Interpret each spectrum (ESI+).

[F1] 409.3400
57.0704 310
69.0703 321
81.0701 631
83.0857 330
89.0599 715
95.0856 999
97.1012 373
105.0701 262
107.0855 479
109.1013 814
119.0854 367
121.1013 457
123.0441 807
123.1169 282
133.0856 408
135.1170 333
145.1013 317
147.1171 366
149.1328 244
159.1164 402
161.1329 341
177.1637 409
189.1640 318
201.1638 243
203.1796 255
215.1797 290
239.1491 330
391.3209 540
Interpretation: Low-mass fragments fit 161.1329 C12H17+, 159.1164 C12H15+, 149.1328 C11H17+, 147.1171 C11H15+, 145.1013 C11H13+, 135.1170 C10H15+, 123.1169 C9H15+, 121.1013 C9H13+, 119.0854 C9H11+, 109.1013 C8H13+, 107.0855 C8H11+, 105.0701 C8H9+, 97.1012 C7H13+, 95.0856 C7H11+, 89.0599 C4H9O2+, 83.0857 C6H11+, 81.0701 C6H9+, 69.0703 C5H9+, 57.0704 C4H9+. RT 5.3 min.

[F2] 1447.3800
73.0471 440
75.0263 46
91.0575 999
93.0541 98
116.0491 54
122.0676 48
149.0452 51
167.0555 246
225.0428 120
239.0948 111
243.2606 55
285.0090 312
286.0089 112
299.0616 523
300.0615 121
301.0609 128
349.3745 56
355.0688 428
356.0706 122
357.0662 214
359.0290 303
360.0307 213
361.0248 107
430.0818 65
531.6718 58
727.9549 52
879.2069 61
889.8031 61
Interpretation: Low-mass fragments fit 116.0491 C8H6N+, 93.0541 C3H9O3+. RT 6.9 min.

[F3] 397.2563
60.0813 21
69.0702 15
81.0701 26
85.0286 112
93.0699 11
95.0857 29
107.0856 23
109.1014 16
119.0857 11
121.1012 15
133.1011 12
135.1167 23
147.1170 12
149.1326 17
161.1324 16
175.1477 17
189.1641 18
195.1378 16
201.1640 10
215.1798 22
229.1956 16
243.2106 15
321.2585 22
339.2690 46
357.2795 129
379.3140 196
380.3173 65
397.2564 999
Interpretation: Low-mass fragments fit 161.1324 C12H17+, 149.1326 C11H17+, 147.1170 C11H15+, 135.1167 C10H15+, 133.1011 C10H13+, 121.1012 C9H13+, 119.0857 C9H11+, 109.1014 C8H13+, 107.0856 C8H11+, 95.0857 C7H11+, 93.0699 C7H9+, 85.0286 C4H5O2+, 81.0701 C6H9+, 69.0702 C5H9+, 60.0813 C3H10N+. RT 4.9 min.

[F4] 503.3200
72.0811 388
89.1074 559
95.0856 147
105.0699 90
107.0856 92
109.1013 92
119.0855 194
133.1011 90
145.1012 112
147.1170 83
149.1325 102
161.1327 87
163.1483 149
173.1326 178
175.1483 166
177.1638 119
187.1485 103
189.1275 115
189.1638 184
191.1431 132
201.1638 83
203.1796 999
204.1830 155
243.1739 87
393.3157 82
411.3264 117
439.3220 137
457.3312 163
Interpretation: Low-mass fragments fit 173.1326 C13H17+, 163.1483 C12H19+, 161.1327 C12H17+, 149.1325 C11H17+, 147.1170 C11H15+, 145.1012 C11H13+, 133.1011 C10H13+, 119.0855 C9H11+, 109.1013 C8H13+, 107.0856 C8H11+, 105.0699 C8H9+, 95.0856 C7H11+, 89.1074 C4H13N2+, 72.0811 C4H10N+. RT 4.8 min.

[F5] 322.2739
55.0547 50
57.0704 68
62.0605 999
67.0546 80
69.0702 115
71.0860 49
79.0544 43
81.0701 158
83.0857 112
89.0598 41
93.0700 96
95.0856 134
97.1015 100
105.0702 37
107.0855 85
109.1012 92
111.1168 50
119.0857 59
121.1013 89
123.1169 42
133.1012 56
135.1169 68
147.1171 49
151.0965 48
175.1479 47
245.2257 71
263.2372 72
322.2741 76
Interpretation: Tentatively the lipid NAE 18:3 (C20H35NO2, [M+H]+). Estimated probability 0.95. RT 5.3 min.
Peaks:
  322.2741 C20H36NO2+ precursor
  263.2372 C18H31O+ (loss of C2H5NO)
  245.2257 C18H29+ (loss of C2H7NO2)
  175.1479 C13H19+ (loss of C7H17NO2)
  147.1171 C11H15+ (loss of C9H21NO2)
  135.1169 C10H15+ (loss of C10H21NO2)
  133.1012 C10H13+ (loss of C10H23NO2)
  123.1169 C9H15+ (loss of C11H21NO2)
  121.1013 C9H13+
  119.0857 C9H11+
  111.1168 C8H15+
  109.1012 C8H13+
  107.0855 C8H11+
  97.1015 C7H13+
  95.0856 C7H11+
  93.0700 C7H9+
  83.0857 C6H11+
  81.0701 C6H9+
  79.0544 C6H7+
  71.0860 C5H11+
  69.0702 C5H9+
  67.0546 C5H7+
  62.0605 C2H8NO+
  57.0704 C4H9+
  55.0547 C4H7+

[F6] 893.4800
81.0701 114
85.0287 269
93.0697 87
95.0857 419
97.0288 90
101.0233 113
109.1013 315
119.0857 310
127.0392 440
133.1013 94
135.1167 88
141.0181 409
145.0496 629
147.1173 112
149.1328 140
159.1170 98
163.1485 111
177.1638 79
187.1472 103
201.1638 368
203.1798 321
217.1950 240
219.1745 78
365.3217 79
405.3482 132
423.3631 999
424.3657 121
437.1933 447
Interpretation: Low-mass fragments fit 163.1485 C12H19+, 159.1170 C12H15+, 149.1328 C11H17+, 147.1173 C11H15+, 135.1167 C10H15+, 133.1013 C10H13+, 119.0857 C9H11+, 109.1013 C8H13+, 101.0233 C4H5O3+, 97.0288 C5H5O2+, 95.0857 C7H11+, 93.0697 C7H9+, 85.0287 C4H5O2+, 81.0701 C6H9+. RT 4.8 min.

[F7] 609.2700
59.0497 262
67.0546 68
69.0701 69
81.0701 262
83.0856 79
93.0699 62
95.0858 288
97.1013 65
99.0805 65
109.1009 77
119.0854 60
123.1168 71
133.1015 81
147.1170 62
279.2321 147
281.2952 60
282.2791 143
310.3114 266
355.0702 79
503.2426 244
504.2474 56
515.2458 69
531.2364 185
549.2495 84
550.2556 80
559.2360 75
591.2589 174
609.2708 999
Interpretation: Ion C35H37N4O6+, likely [M+H]+ of C35H36N4O6; structure open. A better scan would help confirm this. Estimated probability 0.86. RT 5.6 min.
Peaks:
  609.2708 C35H37N4O6+ precursor
  591.2589 C35H35N4O5+ (loss of H2O)
  559.2360 C34H31N4O4+ (loss of CH6O2)
  549.2495 C33H33N4O4+ (loss of C2H4O2)
  355.0702 C21H11N2O4+
  147.1170 C11H15+
  133.1015 C10H13+
  123.1168 C9H15+
  119.0854 C9H11+
  109.1009 C8H13+
  99.0805 C6H11O+
  97.1013 C7H13+
  95.0858 C7H11+
  93.0699 C7H9+
  83.0856 C6H11+
  81.0701 C6H9+
  69.0701 C5H9+
  67.0546 C5H7+
  59.0497 C3H7O+

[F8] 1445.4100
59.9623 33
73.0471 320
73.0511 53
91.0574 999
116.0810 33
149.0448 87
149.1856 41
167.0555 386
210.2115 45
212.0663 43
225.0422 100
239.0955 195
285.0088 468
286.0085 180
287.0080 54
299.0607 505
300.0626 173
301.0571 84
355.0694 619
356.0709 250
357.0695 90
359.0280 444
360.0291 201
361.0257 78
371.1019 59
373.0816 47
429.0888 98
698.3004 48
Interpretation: Likely siloxane background ion. Estimated probability 0.95. RT 6.2 min.

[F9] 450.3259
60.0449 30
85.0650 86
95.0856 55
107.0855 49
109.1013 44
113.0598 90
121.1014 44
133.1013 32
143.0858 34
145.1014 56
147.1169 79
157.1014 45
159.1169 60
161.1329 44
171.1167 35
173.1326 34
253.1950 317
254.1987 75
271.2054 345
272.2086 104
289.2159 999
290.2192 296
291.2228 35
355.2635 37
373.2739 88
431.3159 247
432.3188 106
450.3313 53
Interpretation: Low-mass fragments fit 159.1169 C12H15+, 147.1169 C11H15+, 145.1014 C11H13+, 95.0856 C7H11+. RT 5.0 min.

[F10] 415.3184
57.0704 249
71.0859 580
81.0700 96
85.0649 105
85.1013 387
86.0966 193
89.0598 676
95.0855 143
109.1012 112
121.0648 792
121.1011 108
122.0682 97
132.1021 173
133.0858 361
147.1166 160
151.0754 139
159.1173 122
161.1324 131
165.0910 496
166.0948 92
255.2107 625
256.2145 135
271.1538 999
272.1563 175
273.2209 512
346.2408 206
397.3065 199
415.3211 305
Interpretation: Ranked ion formulas (unconfirmed): C22H43N2O5+ (score 0.63, explains 92%). Top candidate: [M+H]+ of C22H42N2O5. If C22H43N2O5+: fragments: 397.3065 C22H41N2O4+, 273.2209 C19H29O+, 271.1538 C14H23O5+, 255.2107 C19H27+, 165.0910 C10H13O2+, 161.1324 C12H17+, 159.1173 C12H15+, 151.0754 C9H11O2+, 147.1166 C11H15+, 132.1021 C6H14NO2+, 121.1011 C9H13+, 121.0648 C8H9O+, 109.1012 C8H13+, 95.0855 C7H11+, 86.0966 C5H12N+, 85.1013 C6H13+, 85.0649 C5H9O+, 81.0700 C6H9+, 71.0859 C5H11+, 57.0704 C4H9+. Mass differences fit H2O to 397.3065. RT 5.4 min.

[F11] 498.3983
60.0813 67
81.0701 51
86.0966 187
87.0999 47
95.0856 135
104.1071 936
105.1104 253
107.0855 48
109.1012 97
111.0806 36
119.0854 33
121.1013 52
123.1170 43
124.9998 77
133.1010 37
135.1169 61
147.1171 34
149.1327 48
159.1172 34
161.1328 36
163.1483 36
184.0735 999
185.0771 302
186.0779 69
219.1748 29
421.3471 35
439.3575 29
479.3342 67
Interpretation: Low-mass fragments fit 135.1169 C10H15+, 121.1013 C9H13+, 109.1012 C8H13+, 104.1071 C5H14NO+, 95.0856 C7H11+, 86.0966 C5H12N+, 81.0701 C6H9+, 60.0813 C3H10N+. RT 5.1 min.

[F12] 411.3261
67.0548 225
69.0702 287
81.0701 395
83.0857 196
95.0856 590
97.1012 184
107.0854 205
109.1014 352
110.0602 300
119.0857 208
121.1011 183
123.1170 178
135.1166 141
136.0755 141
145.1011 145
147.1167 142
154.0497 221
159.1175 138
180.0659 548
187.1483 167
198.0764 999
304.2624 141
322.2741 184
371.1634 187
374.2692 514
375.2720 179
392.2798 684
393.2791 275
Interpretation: Low-mass fragments fit 159.1175 C12H15+, 147.1167 C11H15+, 145.1011 C11H13+, 135.1166 C10H15+, 123.1170 C9H15+, 121.1011 C9H13+, 119.0857 C9H11+, 109.1014 C8H13+, 107.0854 C8H11+, 97.1012 C7H13+, 95.0856 C7H11+, 83.0857 C6H11+, 81.0701 C6H9+, 69.0702 C5H9+, 67.0548 C5H7+. RT 5.2 min.

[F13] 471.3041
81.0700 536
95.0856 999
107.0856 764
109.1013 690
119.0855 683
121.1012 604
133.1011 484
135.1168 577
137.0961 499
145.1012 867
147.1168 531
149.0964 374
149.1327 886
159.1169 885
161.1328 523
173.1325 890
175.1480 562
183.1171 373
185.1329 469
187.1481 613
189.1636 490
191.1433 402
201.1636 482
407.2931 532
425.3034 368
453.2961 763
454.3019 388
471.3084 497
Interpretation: Ranked ion formulas (unconfirmed): C24H43N2O7+ (score 0.24, explains 100%). Low-mass fragments fit 173.1325 C13H17+, 161.1328 C12H17+, 159.1169 C12H15+, 149.1327 C11H17+, 147.1168 C11H15+, 145.1012 C11H13+, 135.1168 C10H15+, 133.1011 C10H13+, 121.1012 C9H13+, 119.0855 C9H11+, 109.1013 C8H13+, 107.0856 C8H11+, 95.0856 C7H11+, 81.0700 C6H9+. RT 4.9 min.

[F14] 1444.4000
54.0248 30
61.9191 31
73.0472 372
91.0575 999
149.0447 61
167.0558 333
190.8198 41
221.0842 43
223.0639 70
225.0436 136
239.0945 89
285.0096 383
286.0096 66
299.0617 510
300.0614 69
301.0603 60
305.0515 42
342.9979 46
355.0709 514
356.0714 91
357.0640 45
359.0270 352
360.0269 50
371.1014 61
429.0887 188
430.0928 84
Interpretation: Likely siloxane background ion. Estimated probability 0.95. RT 6.0 min.

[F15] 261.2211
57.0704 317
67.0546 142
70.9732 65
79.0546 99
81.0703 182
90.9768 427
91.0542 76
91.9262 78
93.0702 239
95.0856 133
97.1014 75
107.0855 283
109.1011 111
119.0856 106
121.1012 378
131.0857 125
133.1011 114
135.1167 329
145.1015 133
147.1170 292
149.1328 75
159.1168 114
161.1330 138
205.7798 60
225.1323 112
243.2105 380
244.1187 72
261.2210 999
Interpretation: The ion is C18H29O+. Estimated probability 1.00. RT 4.7 min.
Peaks:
  261.2210 C18H29O+ precursor
  243.2105 C18H27+ (loss of H2O)
  161.1330 C12H17+ (loss of C6H12O)
  159.1168 C12H15+ (loss of C6H14O)
  149.1328 C11H17+ (loss of C7H12O)
  147.1170 C11H15+ (loss of C7H14O)
  145.1015 C11H13+ (loss of C7H16O)
  135.1167 C10H15+ (loss of C8H14O)
  133.1011 C10H13+ (loss of C8H16O)
  131.0857 C10H11+ (loss of C8H18O)
  121.1012 C9H13+ (loss of C9H16O)
  119.0856 C9H11+ (loss of C9H18O)
  109.1011 C8H13+ (loss of C10H16O)
  107.0855 C8H11+ (loss of C10H18O)
  97.1014 C7H13+ (loss of C11H16O)
  95.0856 C7H11+ (loss of C11H18O)
  93.0702 C7H9+ (loss of C11H20O)
  91.0542 C7H7+ (loss of C11H22O)
  81.0703 C6H9+ (loss of C12H20O)
  79.0546 C6H7+ (loss of C12H22O)
  67.0546 C5H7+ (loss of C13H22O)
  57.0704 C4H9+

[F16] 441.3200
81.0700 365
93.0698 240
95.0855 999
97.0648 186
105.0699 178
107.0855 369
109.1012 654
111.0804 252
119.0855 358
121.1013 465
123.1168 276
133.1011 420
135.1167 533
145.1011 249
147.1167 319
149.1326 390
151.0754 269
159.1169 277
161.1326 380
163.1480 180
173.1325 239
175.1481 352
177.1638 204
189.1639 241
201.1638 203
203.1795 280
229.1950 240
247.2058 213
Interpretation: Ranked ion formulas (unconfirmed): C25H45O6+ (score 0.56, explains 100%). Top candidate: [M+H]+ of C25H44O6. If C25H45O6+: main product ions: 247.2058 C17H27O+, 229.1950 C17H25+, 203.1795 C15H23+, 201.1638 C15H21+, 189.1639 C14H21+, 177.1638 C13H21+, 175.1481 C13H19+, 173.1325 C13H17+, 163.1480 C12H19+, 161.1326 C12H17+, 159.1169 C12H15+, 151.0754 C9H11O2+, 149.1326 C11H17+, 147.1167 C11H15+, 145.1011 C11H13+, 135.1167 C10H15+, 133.1011 C10H13+, 123.1168 C9H15+, 121.1013 C9H13+, 119.0855 C9H11+, 111.0804 C7H11O+, 109.1012 C8H13+, 107.0855 C8H11+, 105.0699 C8H9+, 97.0648 C6H9O+, 95.0855 C7H11+, 93.0698 C7H9+, 81.0700 C6H9+. RT 5.4 min.

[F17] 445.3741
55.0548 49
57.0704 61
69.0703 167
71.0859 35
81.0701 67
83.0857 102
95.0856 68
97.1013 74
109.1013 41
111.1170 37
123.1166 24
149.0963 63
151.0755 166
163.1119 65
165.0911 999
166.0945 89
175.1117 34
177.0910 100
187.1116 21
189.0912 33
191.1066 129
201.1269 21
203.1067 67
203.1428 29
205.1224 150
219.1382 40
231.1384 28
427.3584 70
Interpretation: Ranked ion formulas (unconfirmed): C23H49N4O4+ (score 0.09, explains 96%). Low-mass fragments fit 97.1013 C7H13+, 95.0856 C7H11+, 83.0857 C6H11+, 81.0701 C6H9+, 69.0703 C5H9+, 57.0704 C4H9+. RT 5.7 min.

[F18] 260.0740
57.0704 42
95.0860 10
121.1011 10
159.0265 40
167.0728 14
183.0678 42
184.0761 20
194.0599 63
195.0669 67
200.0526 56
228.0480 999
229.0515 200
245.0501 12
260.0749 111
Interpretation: Ion C14H14NO2S+, likely [M+H]+ of C14H13NO2S; structure open. Estimated probability 0.82. RT 4.9 min.
Chance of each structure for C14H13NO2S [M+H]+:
  COC(=O)C1=CSC(C)c2c1[nH]c1ccccc21: 12%
  other: 88%
Peaks:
  260.0749 C14H14NO2S+ precursor
  228.0480 C13H10NOS+ (loss of CH4O)
  200.0526 C12H10NS+ (loss of C2H4O2)
  194.0599 C13H8NO+ (loss of CH6OS)
  57.0704 C4H9+

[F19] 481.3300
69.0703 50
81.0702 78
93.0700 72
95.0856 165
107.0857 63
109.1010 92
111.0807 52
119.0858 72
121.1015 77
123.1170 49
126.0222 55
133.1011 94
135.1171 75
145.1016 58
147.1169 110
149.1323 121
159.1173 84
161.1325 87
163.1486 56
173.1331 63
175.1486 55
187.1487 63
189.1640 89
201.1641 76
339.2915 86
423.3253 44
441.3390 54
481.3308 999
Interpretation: Ion formula probably C29H46NaO4+. This ion alone may not settle the call. Estimated probability 0.63. RT 5.2 min.
Peaks:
  481.3308 C29H46NaO4+ precursor
  441.3390 C29H45O3+ (loss of HNaO)
  339.2915 C21H39O3+ (loss of C8H7NaO)
  201.1641 C15H21+
  189.1640 C14H21+
  187.1487 C14H19+
  175.1486 C13H19+
  173.1331 C13H17+
  163.1486 C12H19+
  161.1325 C12H17+
  159.1173 C12H15+
  149.1323 C11H17+
  147.1169 C11H15+
  145.1016 C11H13+
  135.1171 C10H15+
  133.1011 C10H13+
  123.1170 C9H15+
  121.1015 C9H13+
  119.0858 C9H11+
  111.0807 C7H11O+
  109.1010 C8H13+
  107.0857 C8H11+
  95.0856 C7H11+
  93.0700 C7H9+
  81.0702 C6H9+
  69.0703 C5H9+

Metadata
Organism: Mus musculus
Mass spectrometer: Q Exactive
Preparation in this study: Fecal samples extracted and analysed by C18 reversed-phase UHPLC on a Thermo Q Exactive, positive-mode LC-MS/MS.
Strain: C57BL/6N
Latitude and longitude as deposited: 42.06 N, 87.67 W
Medium: regular chow diet
Time: day 4 of sleep disruption
Material: feces
Method: C18 RP UHPLC, Q Exactive, positive mode
Treatment: sleep disruption
Data set: ONR MouseStudy
MassIVE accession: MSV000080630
